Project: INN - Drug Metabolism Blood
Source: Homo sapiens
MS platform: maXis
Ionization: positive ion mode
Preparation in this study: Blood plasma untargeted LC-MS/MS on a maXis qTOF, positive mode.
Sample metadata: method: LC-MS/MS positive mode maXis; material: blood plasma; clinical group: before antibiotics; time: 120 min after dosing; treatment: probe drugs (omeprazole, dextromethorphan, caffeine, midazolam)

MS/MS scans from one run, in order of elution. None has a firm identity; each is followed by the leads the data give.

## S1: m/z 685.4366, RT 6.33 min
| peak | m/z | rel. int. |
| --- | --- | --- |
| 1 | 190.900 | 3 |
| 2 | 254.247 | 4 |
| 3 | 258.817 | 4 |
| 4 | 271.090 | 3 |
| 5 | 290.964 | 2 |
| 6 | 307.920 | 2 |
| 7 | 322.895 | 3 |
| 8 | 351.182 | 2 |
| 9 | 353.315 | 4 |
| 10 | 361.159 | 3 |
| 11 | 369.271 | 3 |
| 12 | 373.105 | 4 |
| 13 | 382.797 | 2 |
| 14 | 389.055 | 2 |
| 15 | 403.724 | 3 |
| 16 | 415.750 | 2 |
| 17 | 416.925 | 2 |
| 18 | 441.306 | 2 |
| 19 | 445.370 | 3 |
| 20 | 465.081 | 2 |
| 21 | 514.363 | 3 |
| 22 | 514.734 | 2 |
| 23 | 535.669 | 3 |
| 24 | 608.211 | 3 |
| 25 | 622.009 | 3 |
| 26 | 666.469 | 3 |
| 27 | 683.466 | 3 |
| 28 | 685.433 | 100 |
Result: Ion formula C42H63NaO4P+; adduct and structure open. This ion alone may not settle the call.

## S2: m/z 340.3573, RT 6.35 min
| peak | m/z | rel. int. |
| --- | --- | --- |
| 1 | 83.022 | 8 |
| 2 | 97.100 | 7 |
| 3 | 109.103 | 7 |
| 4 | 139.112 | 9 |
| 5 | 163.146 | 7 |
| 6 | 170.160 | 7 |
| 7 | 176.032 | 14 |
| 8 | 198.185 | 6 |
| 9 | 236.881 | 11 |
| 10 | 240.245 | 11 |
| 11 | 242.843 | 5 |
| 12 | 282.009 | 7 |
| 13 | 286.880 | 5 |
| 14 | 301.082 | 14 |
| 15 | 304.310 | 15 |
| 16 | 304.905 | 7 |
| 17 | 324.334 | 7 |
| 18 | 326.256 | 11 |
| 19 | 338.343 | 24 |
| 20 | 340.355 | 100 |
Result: Ion formula probably C22H46NO+. This scan alone may not settle the call.

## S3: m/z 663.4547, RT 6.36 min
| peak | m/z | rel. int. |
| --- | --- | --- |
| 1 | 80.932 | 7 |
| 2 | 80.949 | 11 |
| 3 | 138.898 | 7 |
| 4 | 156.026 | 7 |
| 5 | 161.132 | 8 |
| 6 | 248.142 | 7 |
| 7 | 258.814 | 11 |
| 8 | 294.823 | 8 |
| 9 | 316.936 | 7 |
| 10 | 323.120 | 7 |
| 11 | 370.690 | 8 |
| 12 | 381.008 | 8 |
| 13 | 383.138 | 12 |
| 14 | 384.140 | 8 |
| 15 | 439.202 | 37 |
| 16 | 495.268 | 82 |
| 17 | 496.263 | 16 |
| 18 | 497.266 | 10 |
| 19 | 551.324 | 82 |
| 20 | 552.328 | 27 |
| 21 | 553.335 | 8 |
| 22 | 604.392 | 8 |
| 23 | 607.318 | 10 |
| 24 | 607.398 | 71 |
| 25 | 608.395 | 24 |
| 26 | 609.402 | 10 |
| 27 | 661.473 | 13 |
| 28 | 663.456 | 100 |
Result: [M+H]+ of C42H63O4P, probably Tris(2,4-di-tert-butylphenyl)phosphate, CC(C)(C)c1ccc(OP(=O)(Oc2ccc(C(C)(C)C)cc2C(C)(C)C)Oc2ccc(C(C)(C)C)cc2C(C)(C)C)c(C(C)(C)C)c1. Likely class: Organic phosphoric acids and derivatives. (p = 0.78).
Peaks: 161.132 = C12H17+; 383.138 = C22H24O4P+; 439.202 = C26H32O4P+; 495.268 = C30H40O4P+; 551.324 = C34H48O4P+; 607.398 = C38H56O4P+ (C4H8 lost); 663.456 = C42H64O4P+ (precursor)
Candidates for C42H63O4P [M+H]+, with the chance of each: Tris(2,4-di-tert-butylphenyl)phosphate, CC(C)(C)c1ccc(OP(=O)(Oc2ccc(C(C)(C)C)cc2C(C)(C)C)Oc2ccc(C(C)(C)C)cc2C(C)(C)C)c(C(C)(C)C)c1: 78%; none of these: 22%

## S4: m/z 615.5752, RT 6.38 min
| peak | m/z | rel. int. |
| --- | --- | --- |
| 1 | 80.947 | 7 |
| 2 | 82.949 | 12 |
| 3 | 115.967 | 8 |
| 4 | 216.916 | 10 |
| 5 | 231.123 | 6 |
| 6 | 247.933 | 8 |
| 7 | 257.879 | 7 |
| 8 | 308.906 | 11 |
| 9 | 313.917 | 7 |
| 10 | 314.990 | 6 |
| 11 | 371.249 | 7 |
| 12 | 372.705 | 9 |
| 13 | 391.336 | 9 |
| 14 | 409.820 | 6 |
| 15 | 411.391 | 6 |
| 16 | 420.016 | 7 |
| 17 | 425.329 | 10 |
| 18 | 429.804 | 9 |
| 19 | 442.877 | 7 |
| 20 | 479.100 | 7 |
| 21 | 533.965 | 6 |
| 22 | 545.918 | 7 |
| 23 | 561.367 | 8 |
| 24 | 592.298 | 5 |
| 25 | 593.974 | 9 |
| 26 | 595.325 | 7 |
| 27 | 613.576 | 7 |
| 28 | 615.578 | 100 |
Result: Ion formula probably C38H76N2NaO2+. This ion alone may not settle the call.

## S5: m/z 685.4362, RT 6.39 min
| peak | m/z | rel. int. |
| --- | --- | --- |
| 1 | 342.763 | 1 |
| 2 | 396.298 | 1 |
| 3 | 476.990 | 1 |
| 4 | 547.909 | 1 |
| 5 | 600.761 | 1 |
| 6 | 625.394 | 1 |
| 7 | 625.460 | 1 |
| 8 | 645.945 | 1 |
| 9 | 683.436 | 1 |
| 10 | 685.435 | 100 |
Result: Ion formula C42H63NaO4P+; adduct and structure open. This ion alone may not settle the call.

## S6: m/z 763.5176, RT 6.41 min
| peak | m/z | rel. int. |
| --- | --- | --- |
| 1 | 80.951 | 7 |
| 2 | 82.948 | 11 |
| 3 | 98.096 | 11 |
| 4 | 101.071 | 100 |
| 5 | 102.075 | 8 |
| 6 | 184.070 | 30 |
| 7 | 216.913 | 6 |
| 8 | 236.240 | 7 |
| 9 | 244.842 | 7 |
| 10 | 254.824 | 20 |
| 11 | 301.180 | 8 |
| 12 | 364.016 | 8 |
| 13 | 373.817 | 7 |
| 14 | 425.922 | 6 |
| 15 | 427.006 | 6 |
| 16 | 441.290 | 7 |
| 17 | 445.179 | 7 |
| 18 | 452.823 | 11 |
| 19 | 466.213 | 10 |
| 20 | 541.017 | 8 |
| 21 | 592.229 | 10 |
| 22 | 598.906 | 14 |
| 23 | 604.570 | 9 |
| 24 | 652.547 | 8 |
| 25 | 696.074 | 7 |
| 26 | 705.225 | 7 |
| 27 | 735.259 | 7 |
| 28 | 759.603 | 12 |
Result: By mass alone: 101.071 C4H9N2O+, 98.096 C6H12N+.

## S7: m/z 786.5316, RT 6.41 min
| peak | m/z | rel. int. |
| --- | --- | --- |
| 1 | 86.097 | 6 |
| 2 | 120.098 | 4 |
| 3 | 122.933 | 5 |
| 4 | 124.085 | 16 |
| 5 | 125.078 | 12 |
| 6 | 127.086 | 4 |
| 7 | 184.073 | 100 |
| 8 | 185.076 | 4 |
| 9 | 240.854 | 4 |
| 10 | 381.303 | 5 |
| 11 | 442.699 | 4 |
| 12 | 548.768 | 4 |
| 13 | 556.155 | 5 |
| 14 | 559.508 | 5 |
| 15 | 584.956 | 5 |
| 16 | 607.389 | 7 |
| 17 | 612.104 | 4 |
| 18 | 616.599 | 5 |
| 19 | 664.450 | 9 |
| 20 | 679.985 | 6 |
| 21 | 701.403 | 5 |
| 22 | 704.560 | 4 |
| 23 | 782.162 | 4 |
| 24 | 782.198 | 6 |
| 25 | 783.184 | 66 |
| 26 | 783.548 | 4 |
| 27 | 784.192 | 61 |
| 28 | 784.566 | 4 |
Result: Ion formula probably C42H77NO10P+. This scan alone may not settle the call. Much of the strong signal is not assigned to this ion.

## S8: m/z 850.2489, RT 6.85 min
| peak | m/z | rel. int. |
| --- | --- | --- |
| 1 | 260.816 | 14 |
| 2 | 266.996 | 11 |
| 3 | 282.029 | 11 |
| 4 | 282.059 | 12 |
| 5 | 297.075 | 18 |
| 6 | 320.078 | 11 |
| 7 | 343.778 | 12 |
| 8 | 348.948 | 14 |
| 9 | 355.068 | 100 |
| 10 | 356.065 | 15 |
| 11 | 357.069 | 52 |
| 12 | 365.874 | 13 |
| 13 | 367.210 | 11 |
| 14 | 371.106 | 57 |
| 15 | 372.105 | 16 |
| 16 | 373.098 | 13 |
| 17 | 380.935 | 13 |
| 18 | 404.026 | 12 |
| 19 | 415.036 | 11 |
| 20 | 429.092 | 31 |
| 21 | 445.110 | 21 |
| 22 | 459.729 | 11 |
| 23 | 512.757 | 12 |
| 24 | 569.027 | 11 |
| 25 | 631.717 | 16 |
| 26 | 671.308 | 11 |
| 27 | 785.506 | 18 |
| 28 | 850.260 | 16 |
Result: Reads as siloxane background ion. This scan alone may not settle the call. (p = 0.93)

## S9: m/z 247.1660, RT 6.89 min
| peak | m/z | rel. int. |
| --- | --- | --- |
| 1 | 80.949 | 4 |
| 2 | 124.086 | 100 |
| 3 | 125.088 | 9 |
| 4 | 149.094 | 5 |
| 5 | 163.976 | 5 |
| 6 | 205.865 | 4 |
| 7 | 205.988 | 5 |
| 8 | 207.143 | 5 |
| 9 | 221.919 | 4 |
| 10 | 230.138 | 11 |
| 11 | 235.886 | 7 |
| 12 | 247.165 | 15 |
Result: Ion formula probably C12H19N6+. This scan alone may not settle the call. (p = 0.90).
Peaks: 124.086 = C6H10N3+; 230.138 = C12H16N5+ (NH3 lost); 247.165 = C12H19N6+ (precursor)

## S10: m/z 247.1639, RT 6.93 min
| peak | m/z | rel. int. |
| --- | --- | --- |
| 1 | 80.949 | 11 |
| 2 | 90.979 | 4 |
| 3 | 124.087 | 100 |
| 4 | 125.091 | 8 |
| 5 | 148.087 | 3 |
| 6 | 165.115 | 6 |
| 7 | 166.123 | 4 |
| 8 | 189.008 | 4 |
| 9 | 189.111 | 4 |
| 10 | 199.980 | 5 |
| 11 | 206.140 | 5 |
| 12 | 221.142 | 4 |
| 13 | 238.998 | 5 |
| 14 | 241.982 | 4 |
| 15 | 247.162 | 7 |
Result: Ion formula probably C12H19N6+. This scan alone may not settle the call. (p = 0.85).
Peaks: 124.087 = C6H10N3+; 165.115 = C8H13N4+ (C4H6N2 lost); 206.140 = C10H16N5+ (C2H3N lost)

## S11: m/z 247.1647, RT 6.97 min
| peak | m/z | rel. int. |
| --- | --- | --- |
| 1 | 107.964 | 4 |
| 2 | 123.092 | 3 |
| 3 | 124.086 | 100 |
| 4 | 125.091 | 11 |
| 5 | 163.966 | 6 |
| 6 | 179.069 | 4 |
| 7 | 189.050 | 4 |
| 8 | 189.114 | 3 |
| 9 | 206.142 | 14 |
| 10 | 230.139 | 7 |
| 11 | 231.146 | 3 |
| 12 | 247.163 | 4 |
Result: Ion formula probably C12H19N6+. This scan alone may not settle the call. (p = 0.89).
Peaks: 124.086 = C6H10N3+; 206.142 = C10H16N5+ (C2H3N lost); 230.139 = C12H16N5+ (NH3 lost)

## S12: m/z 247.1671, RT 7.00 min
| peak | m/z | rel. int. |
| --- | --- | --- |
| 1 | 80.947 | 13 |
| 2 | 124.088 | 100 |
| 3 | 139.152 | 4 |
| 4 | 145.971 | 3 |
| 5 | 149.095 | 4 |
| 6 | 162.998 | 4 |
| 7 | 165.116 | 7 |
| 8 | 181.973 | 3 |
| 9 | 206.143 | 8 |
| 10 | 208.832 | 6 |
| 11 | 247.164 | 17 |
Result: Ion formula C12H19N6+; adduct and structure open. This scan alone may not settle the call. (p = 0.95).
Peaks: 124.088 = C6H10N3+; 247.164 = C12H19N6+ (precursor)

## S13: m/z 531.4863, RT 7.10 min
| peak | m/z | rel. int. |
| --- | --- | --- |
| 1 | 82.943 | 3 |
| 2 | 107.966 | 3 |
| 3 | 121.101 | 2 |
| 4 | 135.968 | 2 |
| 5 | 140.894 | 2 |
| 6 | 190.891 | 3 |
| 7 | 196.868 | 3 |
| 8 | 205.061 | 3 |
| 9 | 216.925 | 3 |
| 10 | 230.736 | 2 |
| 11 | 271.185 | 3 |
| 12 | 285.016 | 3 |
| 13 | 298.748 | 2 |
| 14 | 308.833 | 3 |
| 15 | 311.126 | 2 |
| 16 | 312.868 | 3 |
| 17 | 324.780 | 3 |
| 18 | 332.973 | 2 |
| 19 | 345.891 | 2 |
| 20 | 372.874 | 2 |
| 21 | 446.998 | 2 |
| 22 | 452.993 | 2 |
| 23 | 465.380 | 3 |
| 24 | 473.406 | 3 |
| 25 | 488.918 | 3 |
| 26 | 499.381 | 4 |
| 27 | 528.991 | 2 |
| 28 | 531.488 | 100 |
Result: Ion formula C32H64N2NaO2+; adduct and structure open. This ion alone may not settle the call.

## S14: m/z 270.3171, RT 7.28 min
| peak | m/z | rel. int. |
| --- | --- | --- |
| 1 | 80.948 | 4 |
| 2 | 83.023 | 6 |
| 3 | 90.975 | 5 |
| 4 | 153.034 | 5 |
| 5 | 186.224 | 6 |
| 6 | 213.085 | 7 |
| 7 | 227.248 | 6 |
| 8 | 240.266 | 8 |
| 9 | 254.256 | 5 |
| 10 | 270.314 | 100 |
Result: Ion formula probably C18H40N+.

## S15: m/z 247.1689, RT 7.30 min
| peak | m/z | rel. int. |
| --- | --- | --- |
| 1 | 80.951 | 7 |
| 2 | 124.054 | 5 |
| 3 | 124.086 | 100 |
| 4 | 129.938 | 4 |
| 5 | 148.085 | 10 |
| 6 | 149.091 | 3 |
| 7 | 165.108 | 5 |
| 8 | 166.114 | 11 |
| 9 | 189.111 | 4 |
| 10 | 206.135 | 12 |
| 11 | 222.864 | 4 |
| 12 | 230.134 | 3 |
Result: Ion formula probably C12H19N6+. This scan alone may not settle the call. (p = 0.86).
Peaks: 124.086 = C6H10N3+
